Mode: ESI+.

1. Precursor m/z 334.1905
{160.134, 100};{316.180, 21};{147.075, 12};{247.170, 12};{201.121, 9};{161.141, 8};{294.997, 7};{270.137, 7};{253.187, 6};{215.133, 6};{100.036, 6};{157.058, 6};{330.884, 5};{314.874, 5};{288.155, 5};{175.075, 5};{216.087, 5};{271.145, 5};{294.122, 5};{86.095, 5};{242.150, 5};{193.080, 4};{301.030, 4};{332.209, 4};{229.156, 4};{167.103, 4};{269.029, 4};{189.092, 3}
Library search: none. Formula: undetermined. Mass differences fit H2O to 316.180. Fragments with one fitting formula: 161.141 C6H17N4O+. Observed at 158 s.

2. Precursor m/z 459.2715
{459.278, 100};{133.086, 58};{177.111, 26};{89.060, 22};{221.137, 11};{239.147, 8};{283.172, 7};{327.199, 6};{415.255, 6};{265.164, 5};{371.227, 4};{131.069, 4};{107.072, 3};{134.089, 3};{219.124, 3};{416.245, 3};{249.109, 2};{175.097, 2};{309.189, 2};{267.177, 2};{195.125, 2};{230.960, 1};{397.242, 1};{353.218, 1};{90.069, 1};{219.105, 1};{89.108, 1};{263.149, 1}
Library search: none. Candidate ion formulas, none certain: C22H39N2O8+, score 0.12. Fragments with one fitting formula: 89.060 C4H9O2+. Observed at 163 s.

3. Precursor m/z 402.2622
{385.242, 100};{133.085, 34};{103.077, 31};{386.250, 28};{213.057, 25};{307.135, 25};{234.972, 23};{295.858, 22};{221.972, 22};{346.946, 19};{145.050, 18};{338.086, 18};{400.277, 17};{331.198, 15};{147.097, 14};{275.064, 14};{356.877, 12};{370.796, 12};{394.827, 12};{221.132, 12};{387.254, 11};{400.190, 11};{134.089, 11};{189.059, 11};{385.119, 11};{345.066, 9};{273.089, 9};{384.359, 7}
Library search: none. Candidate ion formulas, none certain: C24H36NO4+, score 0.22. Observed at 166 s.

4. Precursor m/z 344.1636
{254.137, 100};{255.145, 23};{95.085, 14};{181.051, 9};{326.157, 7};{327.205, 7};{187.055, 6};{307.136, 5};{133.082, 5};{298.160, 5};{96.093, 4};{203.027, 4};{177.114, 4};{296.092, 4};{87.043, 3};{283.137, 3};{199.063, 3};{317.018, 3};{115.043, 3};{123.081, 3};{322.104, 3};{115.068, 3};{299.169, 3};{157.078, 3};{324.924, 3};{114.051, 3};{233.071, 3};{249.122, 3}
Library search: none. Candidate ion formulas, none certain: C15H26N3O4S+, score 0.34. Observed at 175 s.

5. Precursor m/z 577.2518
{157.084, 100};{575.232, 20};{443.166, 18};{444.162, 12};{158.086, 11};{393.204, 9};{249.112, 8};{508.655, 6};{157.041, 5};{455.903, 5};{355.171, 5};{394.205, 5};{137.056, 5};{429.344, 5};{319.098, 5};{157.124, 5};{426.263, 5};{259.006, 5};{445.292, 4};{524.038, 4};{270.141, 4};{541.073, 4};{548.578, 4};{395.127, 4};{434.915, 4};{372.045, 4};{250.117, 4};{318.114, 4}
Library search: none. Candidate ion formulas, none certain: C30H38N2NaO8+, score 0.11. Observed at 175 s.

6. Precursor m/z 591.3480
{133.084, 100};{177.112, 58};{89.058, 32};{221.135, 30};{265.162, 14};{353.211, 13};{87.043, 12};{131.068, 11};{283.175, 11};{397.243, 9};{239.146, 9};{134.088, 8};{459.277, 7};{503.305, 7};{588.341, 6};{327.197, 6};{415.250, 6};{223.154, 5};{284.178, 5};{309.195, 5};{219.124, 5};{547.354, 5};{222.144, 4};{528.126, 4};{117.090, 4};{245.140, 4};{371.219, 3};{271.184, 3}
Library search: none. Formula: undetermined. Fragments with one fitting formula: 89.058 C4H9O2+, 87.043 C4H7O2+. Observed at 177 s.

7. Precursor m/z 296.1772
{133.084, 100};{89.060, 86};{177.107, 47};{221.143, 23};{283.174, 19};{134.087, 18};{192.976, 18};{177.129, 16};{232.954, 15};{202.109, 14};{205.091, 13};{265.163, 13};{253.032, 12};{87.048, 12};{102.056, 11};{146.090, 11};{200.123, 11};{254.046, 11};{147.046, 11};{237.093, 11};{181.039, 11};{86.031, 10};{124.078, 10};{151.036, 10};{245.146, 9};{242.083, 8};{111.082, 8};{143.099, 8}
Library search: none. Formula: undetermined. Fragments with one fitting formula: 102.056 C4H8NO2+, 89.060 C4H9O2+. Observed at 177 s.

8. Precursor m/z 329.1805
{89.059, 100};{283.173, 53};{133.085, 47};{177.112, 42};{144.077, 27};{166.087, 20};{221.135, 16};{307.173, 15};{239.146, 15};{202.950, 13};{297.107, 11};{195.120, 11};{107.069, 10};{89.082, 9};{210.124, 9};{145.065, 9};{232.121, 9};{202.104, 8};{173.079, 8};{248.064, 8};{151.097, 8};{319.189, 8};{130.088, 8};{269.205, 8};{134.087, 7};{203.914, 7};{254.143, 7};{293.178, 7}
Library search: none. Formula: undetermined. Mass differences fit CH2O2 to 283.173. Fragments with one fitting formula: 107.069 C4H11O3+, 89.059 C4H9O2+. Observed at 182 s.

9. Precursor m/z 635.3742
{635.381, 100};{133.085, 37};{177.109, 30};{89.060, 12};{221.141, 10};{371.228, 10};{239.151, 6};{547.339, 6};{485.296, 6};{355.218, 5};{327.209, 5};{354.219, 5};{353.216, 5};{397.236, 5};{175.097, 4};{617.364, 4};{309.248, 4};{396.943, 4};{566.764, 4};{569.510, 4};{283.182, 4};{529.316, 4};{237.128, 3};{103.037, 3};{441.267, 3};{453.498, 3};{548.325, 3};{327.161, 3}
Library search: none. Formula: undetermined. Mass differences fit H2O to 617.364. Fragments with one fitting formula: 89.060 C4H9O2+. Observed at 182 s.

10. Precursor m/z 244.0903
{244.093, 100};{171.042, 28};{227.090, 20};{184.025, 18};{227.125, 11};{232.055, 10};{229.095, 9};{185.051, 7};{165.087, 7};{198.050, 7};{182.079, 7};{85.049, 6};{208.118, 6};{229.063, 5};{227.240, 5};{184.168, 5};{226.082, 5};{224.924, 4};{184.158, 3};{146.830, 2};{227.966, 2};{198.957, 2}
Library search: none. Candidate ion formulas, none certain: C9H14N3O5+, score 0.18. Mass differences fit H2O to 226.082, C2H6O to 198.050. Observed at 182 s.

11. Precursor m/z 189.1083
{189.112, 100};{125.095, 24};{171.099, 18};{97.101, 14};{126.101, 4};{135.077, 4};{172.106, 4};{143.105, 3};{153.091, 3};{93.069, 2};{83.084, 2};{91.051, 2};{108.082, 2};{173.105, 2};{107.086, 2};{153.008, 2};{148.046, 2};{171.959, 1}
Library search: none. Formula: undetermined. Mass differences fit H2O to 171.099, 3 H2O to 135.077. Fragments with one fitting formula: 83.084 C6H11+. Observed at 187 s.

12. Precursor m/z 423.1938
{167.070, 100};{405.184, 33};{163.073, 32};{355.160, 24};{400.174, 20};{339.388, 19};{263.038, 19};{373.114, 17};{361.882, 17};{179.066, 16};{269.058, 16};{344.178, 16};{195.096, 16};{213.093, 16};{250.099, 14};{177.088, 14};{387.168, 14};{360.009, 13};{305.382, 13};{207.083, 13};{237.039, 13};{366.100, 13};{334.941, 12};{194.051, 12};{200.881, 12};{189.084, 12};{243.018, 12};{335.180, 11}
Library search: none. Candidate ion formulas, none certain: C24H27N2O5+, score 0.28. Mass differences fit H2O to 405.184. Observed at 189 s.

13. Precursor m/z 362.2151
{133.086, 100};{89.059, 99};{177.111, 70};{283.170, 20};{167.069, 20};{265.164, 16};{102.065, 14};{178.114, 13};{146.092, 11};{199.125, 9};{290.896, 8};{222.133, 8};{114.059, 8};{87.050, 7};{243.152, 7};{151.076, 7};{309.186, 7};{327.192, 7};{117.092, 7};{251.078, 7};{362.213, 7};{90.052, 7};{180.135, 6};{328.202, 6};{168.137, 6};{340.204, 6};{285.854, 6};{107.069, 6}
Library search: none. Formula: undetermined. Fragments with one fitting formula: 107.069 C4H11O3+, 89.059 C4H9O2+. Observed at 190 s.

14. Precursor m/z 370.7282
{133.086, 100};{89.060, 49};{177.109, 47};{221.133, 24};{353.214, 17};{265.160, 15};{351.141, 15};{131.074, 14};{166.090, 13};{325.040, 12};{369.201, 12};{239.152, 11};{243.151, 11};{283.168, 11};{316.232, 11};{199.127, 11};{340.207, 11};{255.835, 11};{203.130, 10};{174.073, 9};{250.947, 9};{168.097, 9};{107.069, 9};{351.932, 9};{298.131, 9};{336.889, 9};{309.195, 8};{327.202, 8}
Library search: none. Formula: undetermined. Fragments with one fitting formula: 107.069 C4H11O3+, 89.060 C4H9O2+. Observed at 190 s.

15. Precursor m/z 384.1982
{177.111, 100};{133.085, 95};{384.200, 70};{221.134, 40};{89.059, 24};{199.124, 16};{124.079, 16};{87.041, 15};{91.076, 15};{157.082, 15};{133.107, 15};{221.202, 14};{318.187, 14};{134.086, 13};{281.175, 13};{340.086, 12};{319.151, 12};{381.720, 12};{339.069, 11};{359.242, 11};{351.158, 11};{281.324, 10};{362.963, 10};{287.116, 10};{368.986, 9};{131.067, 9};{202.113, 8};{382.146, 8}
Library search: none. Formula: undetermined. Fragments with one fitting formula: 91.076 C4H11O2+, 89.059 C4H9O2+. Observed at 191 s.

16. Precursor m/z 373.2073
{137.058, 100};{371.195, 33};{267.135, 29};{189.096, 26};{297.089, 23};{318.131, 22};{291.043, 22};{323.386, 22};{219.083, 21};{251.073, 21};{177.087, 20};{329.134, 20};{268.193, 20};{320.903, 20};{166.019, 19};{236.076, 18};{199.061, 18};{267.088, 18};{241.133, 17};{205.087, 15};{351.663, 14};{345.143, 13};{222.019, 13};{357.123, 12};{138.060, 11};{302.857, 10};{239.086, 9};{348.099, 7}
Best ion formula, uncertain: C15H33O10+. A better scan would help confirm this. Much of the strong signal is not assigned to this ion. Observed at 192 s.

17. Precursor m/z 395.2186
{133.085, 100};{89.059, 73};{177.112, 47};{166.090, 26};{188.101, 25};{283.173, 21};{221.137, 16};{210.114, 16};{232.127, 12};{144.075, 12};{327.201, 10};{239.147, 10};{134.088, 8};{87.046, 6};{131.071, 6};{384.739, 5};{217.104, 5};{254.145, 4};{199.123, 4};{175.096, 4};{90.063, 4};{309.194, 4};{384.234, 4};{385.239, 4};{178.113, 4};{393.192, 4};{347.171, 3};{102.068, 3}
[M+H]+ of C21H26N6O2; best candidate, uncertain: Quisinostat, Cn1cc(CNCC2CCN(c3ncc(C(=O)NO)cn3)CC2)c2ccccc21. A better scan would help confirm this. Confidence 0.52. Observed at 192 s.
Structure candidates for C21H26N6O2 [M+H]+, most likely first: 0.52 Quisinostat, Cn1cc(CNCC2CCN(c3ncc(C(=O)NO)cn3)CC2)c2ccccc21; 0.48 something else

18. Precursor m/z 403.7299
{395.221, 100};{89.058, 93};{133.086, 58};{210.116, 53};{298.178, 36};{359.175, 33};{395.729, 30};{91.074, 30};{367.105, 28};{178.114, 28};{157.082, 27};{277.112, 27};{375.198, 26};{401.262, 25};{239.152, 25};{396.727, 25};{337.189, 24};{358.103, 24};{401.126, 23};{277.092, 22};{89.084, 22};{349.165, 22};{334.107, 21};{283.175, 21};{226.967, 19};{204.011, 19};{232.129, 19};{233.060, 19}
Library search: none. Formula: undetermined. Fragments with one fitting formula: 91.074 C4H11O2+, 89.058 C4H9O2+. Observed at 194 s.

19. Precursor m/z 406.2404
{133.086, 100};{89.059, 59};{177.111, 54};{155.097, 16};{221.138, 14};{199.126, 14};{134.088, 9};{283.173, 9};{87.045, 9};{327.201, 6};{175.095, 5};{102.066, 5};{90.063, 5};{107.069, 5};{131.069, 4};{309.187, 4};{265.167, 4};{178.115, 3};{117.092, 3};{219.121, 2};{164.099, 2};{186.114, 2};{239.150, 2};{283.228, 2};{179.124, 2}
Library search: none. Formula: undetermined. Fragments with one fitting formula: 89.059 C4H9O2+, 87.045 C4H7O2+. Observed at 195 s.

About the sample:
Source: Homo sapiens
Instrument: maXis
Preparation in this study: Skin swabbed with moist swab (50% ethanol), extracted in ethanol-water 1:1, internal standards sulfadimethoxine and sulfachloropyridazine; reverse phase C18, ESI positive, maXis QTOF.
Extract: ethanol-water 1:1
Method: C18 reverse phase, ESI positive, maXis
Material: facial skin swab
Clinical group: healthy
Project: Shiseido skin samples
